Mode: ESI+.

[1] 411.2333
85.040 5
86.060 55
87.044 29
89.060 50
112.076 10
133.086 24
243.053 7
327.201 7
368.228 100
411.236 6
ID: Neutral losses: HNCO to 368.228. Formula candidates: C17H35N2O9+, score 0.57. Assuming C17H35N2O9+: main product ions: 368.228 C16H34NO8+, 327.201 C14H31O8+, 133.086 C6H13O3+, 112.076 C6H10NO+, 89.060 C4H9O2+, 87.044 C4H7O2+, 86.060 C4H8NO+, 85.040 C3H5N2O+. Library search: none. Observed at 2.1 min.

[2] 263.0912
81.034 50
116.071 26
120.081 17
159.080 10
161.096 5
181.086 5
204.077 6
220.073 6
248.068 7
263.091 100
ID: Fragments with one fitting formula: 159.080 C11H11O+, 120.081 C8H10N+, 116.071 C5H10NO2+, 81.034 C5H5O+. No confident formula. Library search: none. Observed at 2.1 min.

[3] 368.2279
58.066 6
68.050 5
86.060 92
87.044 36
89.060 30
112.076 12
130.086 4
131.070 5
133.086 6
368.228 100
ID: Best ion formula, uncertain: C16H34NO8+. Estimated probability 0.64. Observed at 2.1 min.
Assigned peaks: 58.066 = C3H8N+; 68.050 = C4H6N+; 86.060 = C4H8NO+; 87.044 = C4H7O2+; 89.060 = C4H9O2+; 112.076 = C6H10NO+; 130.086 = C6H12NO2+; 131.070 = C6H11O3+; 133.086 = C6H13O3+; 368.228 = precursor
Chance of each structure for C16H33NO8 [M+H]+: NCCCC(=O)OCCOCCOCCOCCOCCOCCO (23%); CC(=O)NCCOCCOCCOCCOCCOCCOCCO (in silico) (5%); other (72%)

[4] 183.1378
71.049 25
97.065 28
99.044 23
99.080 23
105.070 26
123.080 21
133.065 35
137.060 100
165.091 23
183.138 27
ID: Likely formula C11H18O2 ([M+H]+, ion C11H19O2+). Estimated probability 0.81. Observed at 2.1 min.
Assigned peaks: 71.049 = C4H7O+; 97.065 = C6H9O+ loss of C5H10O; 99.044 = C5H7O2+ loss of C6H12; 99.080 = C6H11O+ loss of C5H8O; 105.070 = C8H9+ loss of C3H10O2; 123.080 = C8H11O+ loss of C3H8O; 183.138 = precursor

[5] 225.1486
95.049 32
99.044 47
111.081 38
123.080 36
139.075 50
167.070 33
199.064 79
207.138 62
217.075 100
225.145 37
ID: Likely formula C13H20O3 ([M+H]+, ion C13H21O3+). Estimated probability 0.95. Observed at 2.1 min.
Assigned peaks: 95.049 = C6H7O+; 99.044 = C5H7O2+; 111.081 = C7H11O+; 123.080 = C8H11O+; 139.075 = C8H11O2+ loss of C5H10O; 167.070 = C9H11O3+ loss of C4H10; 207.138 = C13H19O2+ loss of H2O

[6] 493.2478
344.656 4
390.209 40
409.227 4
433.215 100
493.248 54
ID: Formula candidates: C32H33N2O3+, score 0.31; C24H37N4O5S+, score 0.10. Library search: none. Observed at 2.1 min.

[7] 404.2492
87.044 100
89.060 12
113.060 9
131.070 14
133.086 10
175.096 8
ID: Best ion formula, uncertain: C16H38NO10+. Another ion of the same compound would help confirm this. Estimated probability 0.87. Observed at 2.2 min.
Assigned peaks: 87.044 = C4H7O2+; 89.060 = C4H9O2+; 113.060 = C6H9O2+; 131.070 = C6H11O3+; 133.086 = C6H13O3+; 175.096 = C8H15O4+

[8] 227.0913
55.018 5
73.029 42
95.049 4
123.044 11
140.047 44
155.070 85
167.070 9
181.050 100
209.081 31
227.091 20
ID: [M+H]+ of C11H14O5, probably COc1cc(C(=O)CCO)cc(OC)c1O. Class: Organooxygen compounds. Estimated probability 0.73. Observed at 2.2 min.
Assigned peaks: 55.018 = C3H3O+; 73.029 = C3H5O2+; 95.049 = C6H7O+; 123.044 = C7H7O2+; 140.047 = C7H8O3+•; 155.070 = C8H11O3+ (*c1cc(OC)c(O)c(OC)c1); 167.070 = C9H11O3+ loss of C2H4O2; 181.050 = C9H9O4+ loss of C2H6O; 209.081 = C11H13O4+ loss of H2O; 227.091 = precursor
Chance of each structure for C11H14O5 [M+H]+: COc1cc(C(=O)CCO)cc(OC)c1O (73%); other (27%)

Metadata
Organism: Homo sapiens
Instrument: Q Exactive
Clinical group: Staphylococcus aureus device infection
Time: day 7
Treatment: bacteriophage therapy with antibiotics
Extract: ethanol-water (1:1)
Material: skin swab
Method: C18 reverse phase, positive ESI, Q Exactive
Study: Bacteriophage
Tags: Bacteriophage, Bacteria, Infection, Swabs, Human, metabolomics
